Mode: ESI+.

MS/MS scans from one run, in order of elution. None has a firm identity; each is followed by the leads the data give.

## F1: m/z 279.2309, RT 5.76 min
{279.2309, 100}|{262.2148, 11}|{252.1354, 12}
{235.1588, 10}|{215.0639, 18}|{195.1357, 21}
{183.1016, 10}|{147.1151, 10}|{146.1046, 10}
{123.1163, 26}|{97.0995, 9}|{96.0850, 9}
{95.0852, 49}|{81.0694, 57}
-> Tentative composition C18H31O2+.

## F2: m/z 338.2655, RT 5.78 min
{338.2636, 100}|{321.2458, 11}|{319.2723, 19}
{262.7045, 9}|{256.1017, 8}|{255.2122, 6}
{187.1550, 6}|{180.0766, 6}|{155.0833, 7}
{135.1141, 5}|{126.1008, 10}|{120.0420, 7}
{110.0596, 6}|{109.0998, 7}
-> Tentative composition C18H37NNaO3+. This ion alone may not settle the call.

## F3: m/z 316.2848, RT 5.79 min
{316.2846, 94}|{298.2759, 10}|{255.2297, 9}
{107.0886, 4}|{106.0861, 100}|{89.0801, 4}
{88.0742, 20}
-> Ion C18H38NO3+, likely [M+H]+ of C18H37NO3; structure open. A better scan would help confirm this. Estimated probability 0.79.
Chance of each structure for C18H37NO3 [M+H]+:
- N,N-bis(2-hydroxyethyl)tetradecanamide, CCCCCCCCCCCCCC(=O)N(CCO)CCO: 0.19
- something else: 0.81
Annotated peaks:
- 106.0861 C4H12NO2+
- 255.2297 C16H31O2+
- 316.2846 precursor

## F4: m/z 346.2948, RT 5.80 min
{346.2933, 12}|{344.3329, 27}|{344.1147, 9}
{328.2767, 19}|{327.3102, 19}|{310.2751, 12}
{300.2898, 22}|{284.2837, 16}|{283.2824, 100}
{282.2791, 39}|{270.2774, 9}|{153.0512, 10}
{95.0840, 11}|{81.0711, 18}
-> Tentative composition C19H40NO4+.

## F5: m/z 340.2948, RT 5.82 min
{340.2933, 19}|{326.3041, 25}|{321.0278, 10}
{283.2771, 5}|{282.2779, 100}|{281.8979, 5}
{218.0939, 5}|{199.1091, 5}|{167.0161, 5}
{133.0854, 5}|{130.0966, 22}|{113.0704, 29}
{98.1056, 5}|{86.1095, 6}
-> Tentative composition C19H38N3O2+. A better scan would help confirm this. Estimated probability 0.79.
Annotated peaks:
- 113.0704 C5H9N2O+
- 130.0966 C5H12N3O+
- 282.2779 C18H36NO+
- 340.2933 precursor

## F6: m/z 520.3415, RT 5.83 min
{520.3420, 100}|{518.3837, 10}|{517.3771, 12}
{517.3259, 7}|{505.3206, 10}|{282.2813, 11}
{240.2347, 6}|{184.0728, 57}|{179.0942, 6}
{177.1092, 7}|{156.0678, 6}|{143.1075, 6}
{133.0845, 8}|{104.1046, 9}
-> Formula: undetermined. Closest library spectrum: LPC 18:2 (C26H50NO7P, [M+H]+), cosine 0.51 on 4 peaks; too weak to name it.

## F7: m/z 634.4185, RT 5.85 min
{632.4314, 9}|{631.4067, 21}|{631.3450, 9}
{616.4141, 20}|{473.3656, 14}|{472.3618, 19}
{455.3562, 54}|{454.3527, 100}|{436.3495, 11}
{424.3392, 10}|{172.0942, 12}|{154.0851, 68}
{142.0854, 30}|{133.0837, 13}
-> Precursor loses C6H10O5 to 472.3618, C6H12O6 to 454.3527. Formula: undetermined. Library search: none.

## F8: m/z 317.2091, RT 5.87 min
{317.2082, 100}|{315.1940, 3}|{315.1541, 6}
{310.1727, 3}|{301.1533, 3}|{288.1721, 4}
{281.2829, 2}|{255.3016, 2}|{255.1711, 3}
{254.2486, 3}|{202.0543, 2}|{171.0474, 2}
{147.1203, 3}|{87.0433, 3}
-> Tentative composition C18H30NaO3+. A better scan would help confirm this.

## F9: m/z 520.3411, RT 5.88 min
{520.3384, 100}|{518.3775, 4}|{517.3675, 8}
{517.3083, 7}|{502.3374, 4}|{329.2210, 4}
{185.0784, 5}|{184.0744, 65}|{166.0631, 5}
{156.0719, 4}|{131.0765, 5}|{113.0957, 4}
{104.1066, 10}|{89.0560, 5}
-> Tentatively the lipid LPC 18:2 (C26H50NO7P, [M+H]+). Estimated probability 0.64.
Annotated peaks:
- 104.1066 C5H14NO+
- 113.0957 C7H13O+
- 184.0744 C12H10NO+
- 329.2210 C18H34O3P+
- 520.3384 precursor

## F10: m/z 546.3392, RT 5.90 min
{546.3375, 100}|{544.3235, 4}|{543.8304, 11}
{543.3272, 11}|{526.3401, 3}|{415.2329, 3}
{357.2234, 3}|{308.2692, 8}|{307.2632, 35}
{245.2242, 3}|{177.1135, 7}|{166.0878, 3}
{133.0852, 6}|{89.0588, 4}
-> Small ions: 133.0852 C6H13O3+, 89.0588 C4H9O2+. Possible markers: 133.0852 (polyethylene glycol unit). Formula: undetermined. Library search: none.

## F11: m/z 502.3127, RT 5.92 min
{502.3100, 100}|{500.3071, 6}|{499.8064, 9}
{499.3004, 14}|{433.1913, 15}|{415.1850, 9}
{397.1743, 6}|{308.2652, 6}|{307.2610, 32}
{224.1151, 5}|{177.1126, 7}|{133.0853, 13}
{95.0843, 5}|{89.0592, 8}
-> Tentative composition C27H45NNaO6+. A better scan would help confirm this.

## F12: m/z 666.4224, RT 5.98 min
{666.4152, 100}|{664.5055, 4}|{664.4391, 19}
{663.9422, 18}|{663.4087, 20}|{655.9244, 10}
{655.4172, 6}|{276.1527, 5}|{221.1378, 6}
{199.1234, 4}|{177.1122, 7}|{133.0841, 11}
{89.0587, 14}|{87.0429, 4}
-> Small ions: 89.0587 C4H9O2+. Possible markers: 89.0587 (polyethylene glycol unit). Formula: undetermined. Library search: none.

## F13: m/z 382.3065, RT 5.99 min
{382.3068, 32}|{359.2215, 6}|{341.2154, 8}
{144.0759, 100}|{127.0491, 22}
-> Tentative composition C21H40N3O3+. A better scan would help confirm this. Estimated probability 0.79.
Annotated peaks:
- 127.0491 C5H7N2O2+
- 144.0759 C5H10N3O2+
- 382.3068 precursor

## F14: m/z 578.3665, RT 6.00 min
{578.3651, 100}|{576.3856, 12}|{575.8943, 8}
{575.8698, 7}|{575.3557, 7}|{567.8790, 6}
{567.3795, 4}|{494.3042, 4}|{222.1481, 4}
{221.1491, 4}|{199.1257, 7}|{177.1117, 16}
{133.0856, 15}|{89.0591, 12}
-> Small ions: 133.0856 C6H13O3+, 89.0591 C4H9O2+. Possible markers: 133.0856 (polyethylene glycol unit), 89.0591 (polyethylene glycol unit). Formula: undetermined. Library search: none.

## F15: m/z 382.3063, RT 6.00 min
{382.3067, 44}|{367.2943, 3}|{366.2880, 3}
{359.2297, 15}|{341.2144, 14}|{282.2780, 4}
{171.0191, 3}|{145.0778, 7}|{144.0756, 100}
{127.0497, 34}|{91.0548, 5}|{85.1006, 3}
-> Tentative composition C21H40N3O3+. A better scan would help confirm this. Estimated probability 0.79.
Annotated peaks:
- 91.0548 C7H7+
- 127.0497 C5H7N2O2+
- 144.0756 C5H10N3O2+
- 382.3067 precursor

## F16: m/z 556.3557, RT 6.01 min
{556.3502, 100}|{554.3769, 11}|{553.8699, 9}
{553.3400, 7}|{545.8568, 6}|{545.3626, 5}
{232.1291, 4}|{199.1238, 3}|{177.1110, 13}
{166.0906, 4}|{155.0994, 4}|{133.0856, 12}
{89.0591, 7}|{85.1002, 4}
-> Small ions: 133.0856 C6H13O3+, 89.0591 C4H9O2+, 85.1002 C6H13+. Possible markers: 133.0856 (polyethylene glycol unit), 89.0591 (polyethylene glycol unit). Formula: undetermined. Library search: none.

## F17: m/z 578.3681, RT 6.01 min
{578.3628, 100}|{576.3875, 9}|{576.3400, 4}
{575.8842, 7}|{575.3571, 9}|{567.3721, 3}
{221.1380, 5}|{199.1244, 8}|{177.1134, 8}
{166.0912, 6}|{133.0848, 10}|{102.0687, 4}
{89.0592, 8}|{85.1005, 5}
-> Small ions: 89.0592 C4H9O2+, 85.1005 C6H13+. Possible markers: 89.0592 (polyethylene glycol unit). Formula: undetermined. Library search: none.

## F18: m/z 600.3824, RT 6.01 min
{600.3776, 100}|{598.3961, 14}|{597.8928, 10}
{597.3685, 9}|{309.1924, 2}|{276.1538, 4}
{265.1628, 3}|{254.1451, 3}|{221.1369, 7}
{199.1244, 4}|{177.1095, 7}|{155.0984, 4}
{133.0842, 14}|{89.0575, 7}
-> Formula: undetermined. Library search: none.

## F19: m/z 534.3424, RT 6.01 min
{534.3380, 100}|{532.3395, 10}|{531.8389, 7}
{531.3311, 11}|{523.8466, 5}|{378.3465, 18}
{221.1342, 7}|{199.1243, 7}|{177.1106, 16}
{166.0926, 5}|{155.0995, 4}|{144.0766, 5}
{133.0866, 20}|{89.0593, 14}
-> Small ions: 89.0593 C4H9O2+. Possible markers: 89.0593 (polyethylene glycol unit). Formula: undetermined. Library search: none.

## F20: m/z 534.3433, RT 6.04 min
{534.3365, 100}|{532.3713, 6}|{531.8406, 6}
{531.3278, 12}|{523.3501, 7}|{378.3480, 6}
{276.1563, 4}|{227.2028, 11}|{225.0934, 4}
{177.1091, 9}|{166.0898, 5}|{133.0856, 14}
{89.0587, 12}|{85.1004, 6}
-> Small ions: 133.0856 C6H13O3+, 89.0587 C4H9O2+, 85.1004 C6H13+. Possible markers: 133.0856 (polyethylene glycol unit), 89.0587 (polyethylene glycol unit). Formula: undetermined. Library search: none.

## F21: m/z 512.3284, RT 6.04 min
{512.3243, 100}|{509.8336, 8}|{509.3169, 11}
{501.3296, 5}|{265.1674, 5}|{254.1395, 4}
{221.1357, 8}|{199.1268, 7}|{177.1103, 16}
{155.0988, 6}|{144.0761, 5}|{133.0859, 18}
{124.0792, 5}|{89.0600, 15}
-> Small ions: 144.0761 C5H10N3O2+, 133.0859 C6H13O3+, 89.0600 C4H9O2+. Possible markers: 133.0859 (polyethylene glycol unit), 89.0600 (polyethylene glycol unit). Formula: undetermined. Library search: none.

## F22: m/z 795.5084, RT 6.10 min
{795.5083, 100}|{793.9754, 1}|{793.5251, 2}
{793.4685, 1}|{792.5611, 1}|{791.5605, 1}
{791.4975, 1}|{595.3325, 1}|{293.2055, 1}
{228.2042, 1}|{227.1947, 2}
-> Tentative composition C38H76NaO15+. This ion alone may not settle the call.

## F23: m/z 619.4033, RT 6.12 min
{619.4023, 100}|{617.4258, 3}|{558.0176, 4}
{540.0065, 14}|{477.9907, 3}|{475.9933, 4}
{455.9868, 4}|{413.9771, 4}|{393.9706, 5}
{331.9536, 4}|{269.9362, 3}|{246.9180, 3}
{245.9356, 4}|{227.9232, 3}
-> Tentative composition C30H60NaO11+. A better scan would help confirm this.

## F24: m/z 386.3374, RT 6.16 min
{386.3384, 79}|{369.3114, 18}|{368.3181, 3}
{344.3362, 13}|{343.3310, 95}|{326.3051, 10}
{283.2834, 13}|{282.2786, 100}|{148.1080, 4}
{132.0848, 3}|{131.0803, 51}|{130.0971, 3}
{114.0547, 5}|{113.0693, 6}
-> Precursor loses HNCO to 343.3310. Ranked ion formulas (unconfirmed): C21H44N3O3+ (56% of fragment height). The first would be C21H43N3O3 as [M+H]+. Assuming C21H44N3O3+: fragments: 343.3310 C20H43N2O2+, 326.3051 C20H40NO2+, 282.2786 C18H36NO+, 131.0803 C5H11N2O2+, 114.0547 C5H8NO2+. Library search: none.

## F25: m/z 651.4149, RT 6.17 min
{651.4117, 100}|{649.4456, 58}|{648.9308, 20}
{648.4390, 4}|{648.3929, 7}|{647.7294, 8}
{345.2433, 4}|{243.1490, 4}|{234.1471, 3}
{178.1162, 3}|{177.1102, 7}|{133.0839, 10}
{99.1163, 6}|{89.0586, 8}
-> Small ions: 99.1163 C7H15+, 89.0586 C4H9O2+. Formula: undetermined. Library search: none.

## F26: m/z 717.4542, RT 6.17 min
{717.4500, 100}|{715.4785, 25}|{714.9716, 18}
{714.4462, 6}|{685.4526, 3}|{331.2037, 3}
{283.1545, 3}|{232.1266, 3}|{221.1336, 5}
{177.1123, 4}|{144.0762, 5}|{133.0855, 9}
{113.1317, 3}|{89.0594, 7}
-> Small ions: 144.0762 C5H10N3O2+, 133.0855 C6H13O3+, 113.1317 C8H17+, 89.0594 C4H9O2+. Possible markers: 133.0855 (polyethylene glycol unit), 89.0594 (polyethylene glycol unit). Formula: undetermined. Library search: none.

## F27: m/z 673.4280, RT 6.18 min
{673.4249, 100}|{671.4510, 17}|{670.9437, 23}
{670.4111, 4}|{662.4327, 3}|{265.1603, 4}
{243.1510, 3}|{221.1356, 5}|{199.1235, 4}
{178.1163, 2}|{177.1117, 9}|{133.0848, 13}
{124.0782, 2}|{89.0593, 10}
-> Small ions: 89.0593 C4H9O2+. Possible markers: 89.0593 (polyethylene glycol unit). Formula: undetermined. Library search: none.

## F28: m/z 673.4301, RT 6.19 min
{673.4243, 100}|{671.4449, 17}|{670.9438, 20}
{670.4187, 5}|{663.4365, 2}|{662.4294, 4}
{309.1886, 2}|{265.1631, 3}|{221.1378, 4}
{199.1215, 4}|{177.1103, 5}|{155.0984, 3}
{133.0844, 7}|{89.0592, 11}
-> Small ions: 89.0592 C4H9O2+. Possible markers: 89.0592 (polyethylene glycol unit). Formula: undetermined. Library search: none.

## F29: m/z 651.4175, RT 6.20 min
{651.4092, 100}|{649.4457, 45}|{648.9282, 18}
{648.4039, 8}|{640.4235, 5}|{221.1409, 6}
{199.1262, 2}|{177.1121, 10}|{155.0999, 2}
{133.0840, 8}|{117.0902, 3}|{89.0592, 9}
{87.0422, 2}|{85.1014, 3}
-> Small ions: 89.0592 C4H9O2+, 85.1014 C6H13+. Possible markers: 89.0592 (polyethylene glycol unit). Formula: undetermined. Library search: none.
